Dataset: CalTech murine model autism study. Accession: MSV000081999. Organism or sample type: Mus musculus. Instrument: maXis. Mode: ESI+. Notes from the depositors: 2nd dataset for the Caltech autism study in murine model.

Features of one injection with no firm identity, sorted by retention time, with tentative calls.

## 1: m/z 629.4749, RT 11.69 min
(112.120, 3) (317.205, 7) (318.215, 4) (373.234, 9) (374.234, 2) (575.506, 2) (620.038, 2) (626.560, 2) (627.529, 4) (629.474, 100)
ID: Tentative composition C37H66NaO6+.

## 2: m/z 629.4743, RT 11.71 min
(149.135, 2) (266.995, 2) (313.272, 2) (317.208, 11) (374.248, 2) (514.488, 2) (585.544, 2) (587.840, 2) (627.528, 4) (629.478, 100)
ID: Tentative composition C37H66NaO6+.

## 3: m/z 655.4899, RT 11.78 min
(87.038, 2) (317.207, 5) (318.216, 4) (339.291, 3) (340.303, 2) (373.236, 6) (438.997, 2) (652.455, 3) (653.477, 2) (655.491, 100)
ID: Tentative composition C39H68NaO6+. This spectrum alone may not be enough to confirm it.

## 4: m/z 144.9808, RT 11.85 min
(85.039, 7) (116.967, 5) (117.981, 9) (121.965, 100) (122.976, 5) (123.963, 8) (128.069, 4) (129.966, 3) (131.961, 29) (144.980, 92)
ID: Reads as inorganic or metal-containing ion. Estimated probability 0.80.

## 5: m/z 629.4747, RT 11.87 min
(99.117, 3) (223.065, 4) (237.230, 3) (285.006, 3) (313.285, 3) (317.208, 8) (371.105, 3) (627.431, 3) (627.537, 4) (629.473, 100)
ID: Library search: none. No confident formula. Small ions: 99.117 C7H15+.

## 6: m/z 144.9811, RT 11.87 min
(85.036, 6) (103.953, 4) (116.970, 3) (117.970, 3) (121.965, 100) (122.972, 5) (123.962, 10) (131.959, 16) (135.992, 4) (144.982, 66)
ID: Reads as inorganic or metal-containing ion. Estimated probability 0.80.

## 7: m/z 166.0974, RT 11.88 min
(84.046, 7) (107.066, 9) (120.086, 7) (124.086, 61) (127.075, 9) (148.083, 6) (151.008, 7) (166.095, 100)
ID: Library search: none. Ranked ion formulas (unconfirmed): C8H12N3O+ (score 0.56, explains 45%). If right, neutral C8H11N3O, [M+H]+. Precursor loses C2H2O to 124.086.

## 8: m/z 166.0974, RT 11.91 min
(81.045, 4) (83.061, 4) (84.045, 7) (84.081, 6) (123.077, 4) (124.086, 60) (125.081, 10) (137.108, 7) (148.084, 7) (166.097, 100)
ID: Likely formula C8H11N3O ([M+H]+, ion C8H12N3O+). This scan alone may not settle the call. Estimated probability 0.83.
Possible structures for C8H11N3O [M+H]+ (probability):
  N-(2,5-dimethylpyrimidin-4-yl)acetamide, CC(=O)Nc1nc(C)ncc1C (in silico), p=0.08
  CC(=O)Nc1cnc(C)nc1C (in silico), p=0.04
  CC(=O)Nc1nc(C)cnc1C (in silico), p=0.03
  none of these, p=0.85
Peak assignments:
  m/z 166.097 C8H12N3O+ precursor
  m/z 124.086 C6H10N3+
  m/z 84.081 C5H10N+
  m/z 84.045 C4H6NO+
  m/z 83.061 C4H7N2+
  m/z 81.045 C4H5N2+

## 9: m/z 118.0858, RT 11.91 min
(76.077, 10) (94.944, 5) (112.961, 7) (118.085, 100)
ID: Tentative composition C5H12NO2+. This scan alone may not settle the call.

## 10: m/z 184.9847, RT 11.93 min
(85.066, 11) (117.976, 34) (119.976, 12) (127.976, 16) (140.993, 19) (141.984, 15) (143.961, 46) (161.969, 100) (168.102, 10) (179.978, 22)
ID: Reads as inorganic or metal-containing ion. Estimated probability 0.80.

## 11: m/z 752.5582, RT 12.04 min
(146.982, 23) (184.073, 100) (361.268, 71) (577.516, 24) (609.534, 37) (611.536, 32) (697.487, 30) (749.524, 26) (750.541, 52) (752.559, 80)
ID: Tentative composition C43H79NO7P+. Class: Glycerophospholipids. Estimated probability 0.83.
Peak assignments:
  m/z 752.559 C43H79NO7P+ precursor
  m/z 611.536 C41H71O3+
  m/z 609.534 C38H74O3P+
  m/z 577.516 C37H69O4+
  m/z 184.073 C5H15NO4P+

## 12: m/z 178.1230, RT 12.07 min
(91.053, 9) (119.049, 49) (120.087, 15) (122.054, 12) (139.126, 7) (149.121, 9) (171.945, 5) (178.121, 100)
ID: Tentative composition C11H16NO+. Estimated probability 0.85.
Peak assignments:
  m/z 178.121 C11H16NO+ precursor
  m/z 119.049 C8H7O+
  m/z 91.053 C7H7+

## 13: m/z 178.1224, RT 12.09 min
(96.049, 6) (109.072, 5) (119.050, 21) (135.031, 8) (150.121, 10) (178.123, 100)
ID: The ion is C11H16NO+. This scan alone may not settle the call.

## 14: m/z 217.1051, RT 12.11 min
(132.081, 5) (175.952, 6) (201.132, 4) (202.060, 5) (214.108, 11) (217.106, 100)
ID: Reads as inorganic or metal-containing ion. This scan alone may not settle the call. Estimated probability 0.71.

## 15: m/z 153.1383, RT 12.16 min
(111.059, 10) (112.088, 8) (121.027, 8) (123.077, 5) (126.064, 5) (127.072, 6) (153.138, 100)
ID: Tentative composition C9H17N2+. This scan alone may not settle the call.

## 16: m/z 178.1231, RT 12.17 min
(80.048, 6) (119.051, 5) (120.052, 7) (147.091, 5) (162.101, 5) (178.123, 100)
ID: Tentative composition C11H16NO+. This scan alone may not settle the call.

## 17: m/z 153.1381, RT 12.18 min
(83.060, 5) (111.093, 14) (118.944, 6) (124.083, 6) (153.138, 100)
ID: Tentative composition C9H17N2+.

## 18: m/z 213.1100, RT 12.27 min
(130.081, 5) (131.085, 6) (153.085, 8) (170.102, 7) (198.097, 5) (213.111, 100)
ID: Tentative composition C10H14N4Na+. This scan alone may not settle the call.

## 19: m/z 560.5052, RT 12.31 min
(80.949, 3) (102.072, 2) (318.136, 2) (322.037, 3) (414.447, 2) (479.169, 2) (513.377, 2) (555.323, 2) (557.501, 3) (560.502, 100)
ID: The ion is C34H67NNaO3+. This ion alone may not settle the call.

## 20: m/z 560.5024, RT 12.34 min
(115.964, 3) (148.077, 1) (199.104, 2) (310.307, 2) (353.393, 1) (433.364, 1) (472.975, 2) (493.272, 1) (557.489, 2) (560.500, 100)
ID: The ion is C34H67NNaO3+. This ion alone may not settle the call.

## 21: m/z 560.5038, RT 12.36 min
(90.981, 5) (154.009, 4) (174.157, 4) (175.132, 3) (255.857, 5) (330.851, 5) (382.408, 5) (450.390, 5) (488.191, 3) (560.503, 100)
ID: The ion is C34H67NNaO3+. This ion alone may not settle the call.

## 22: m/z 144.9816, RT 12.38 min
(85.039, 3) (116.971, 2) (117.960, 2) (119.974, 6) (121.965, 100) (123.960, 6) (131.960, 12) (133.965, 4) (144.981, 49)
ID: Reads as inorganic or metal-containing ion. Estimated probability 0.80.

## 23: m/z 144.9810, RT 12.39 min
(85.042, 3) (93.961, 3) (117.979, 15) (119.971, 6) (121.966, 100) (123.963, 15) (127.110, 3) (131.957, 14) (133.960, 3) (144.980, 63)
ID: Reads as inorganic or metal-containing ion. Estimated probability 0.80.

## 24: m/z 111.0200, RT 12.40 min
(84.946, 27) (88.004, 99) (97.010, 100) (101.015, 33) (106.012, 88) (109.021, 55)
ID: Tentative composition C2H8O3P+. This scan alone may not settle the call. Much of the strong signal is not assigned to this ion.

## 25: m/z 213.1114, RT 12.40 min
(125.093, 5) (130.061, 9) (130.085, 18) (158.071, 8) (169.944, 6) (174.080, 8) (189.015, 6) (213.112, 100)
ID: Tentative composition C10H14N4Na+. This scan alone may not settle the call.

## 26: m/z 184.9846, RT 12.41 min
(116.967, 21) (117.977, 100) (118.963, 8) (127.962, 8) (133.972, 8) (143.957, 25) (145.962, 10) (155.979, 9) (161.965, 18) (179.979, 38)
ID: Reads as inorganic or metal-containing ion. Estimated probability 0.80.

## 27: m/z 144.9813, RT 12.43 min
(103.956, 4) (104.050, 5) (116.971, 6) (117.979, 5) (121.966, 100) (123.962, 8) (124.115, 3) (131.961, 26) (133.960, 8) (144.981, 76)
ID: Reads as inorganic or metal-containing ion. Estimated probability 0.80.

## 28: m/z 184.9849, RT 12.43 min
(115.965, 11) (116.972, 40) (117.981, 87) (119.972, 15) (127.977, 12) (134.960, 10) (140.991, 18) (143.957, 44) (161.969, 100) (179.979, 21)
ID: Reads as inorganic or metal-containing ion. Estimated probability 0.80.

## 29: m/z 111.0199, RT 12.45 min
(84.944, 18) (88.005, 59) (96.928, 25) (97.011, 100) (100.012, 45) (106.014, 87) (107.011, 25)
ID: Tentative composition C2H8O3P+. This scan alone may not settle the call.

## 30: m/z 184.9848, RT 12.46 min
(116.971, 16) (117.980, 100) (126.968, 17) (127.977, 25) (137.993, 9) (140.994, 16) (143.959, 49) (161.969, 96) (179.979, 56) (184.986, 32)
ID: Reads as inorganic or metal-containing ion. Estimated probability 0.80.

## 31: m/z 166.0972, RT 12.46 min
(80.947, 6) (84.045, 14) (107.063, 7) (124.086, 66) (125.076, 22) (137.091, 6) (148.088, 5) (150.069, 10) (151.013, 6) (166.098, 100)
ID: Tentative composition C8H12N3O+. This scan alone may not settle the call. Estimated probability 0.74.
Possible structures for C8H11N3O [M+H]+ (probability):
  N-(2,5-dimethylpyrimidin-4-yl)acetamide, CC(=O)Nc1nc(C)ncc1C (in silico), p=0.05
  N-(2,6-dimethylpyrimidin-4-yl)acetamide, CC(=O)Nc1cc(C)nc(C)n1 (in silico), p=0.04
  N-(4,6-dimethylpyrimidin-2-yl)acetamide, CC(=O)Nc1nc(C)cc(C)n1, p=0.04
  none of these, p=0.87
Peak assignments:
  m/z 166.098 C8H12N3O+ precursor
  m/z 148.088 C8H10N3+
  m/z 124.086 C6H10N3+
  m/z 84.045 C4H6NO+

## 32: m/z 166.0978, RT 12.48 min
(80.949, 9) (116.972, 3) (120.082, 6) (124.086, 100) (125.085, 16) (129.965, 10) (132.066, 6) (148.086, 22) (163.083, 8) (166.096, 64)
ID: Likely formula C8H11N3O ([M+H]+, ion C8H12N3O+). This scan alone may not settle the call. Estimated probability 0.82.
Possible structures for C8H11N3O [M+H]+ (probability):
  N-(2,5-dimethylpyrimidin-4-yl)acetamide, CC(=O)Nc1nc(C)ncc1C (in silico), p=0.06
  N-(2,6-dimethylpyrimidin-4-yl)acetamide, CC(=O)Nc1cc(C)nc(C)n1 (in silico), p=0.05
  N-(4,6-dimethylpyrimidin-2-yl)acetamide, CC(=O)Nc1nc(C)cc(C)n1, p=0.05
  none of these, p=0.84
Peak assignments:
  m/z 166.096 C8H12N3O+ precursor
  m/z 148.086 C8H10N3+
  m/z 124.086 C6H10N3+

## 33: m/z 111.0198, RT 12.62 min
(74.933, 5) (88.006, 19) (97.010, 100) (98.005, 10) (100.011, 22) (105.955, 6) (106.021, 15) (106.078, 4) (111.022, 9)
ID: The ion is C2H8O3P+. This scan alone may not settle the call. Much of the strong signal is not assigned to this ion.

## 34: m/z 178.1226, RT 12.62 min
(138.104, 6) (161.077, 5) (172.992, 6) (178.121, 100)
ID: The ion is C11H16NO+.
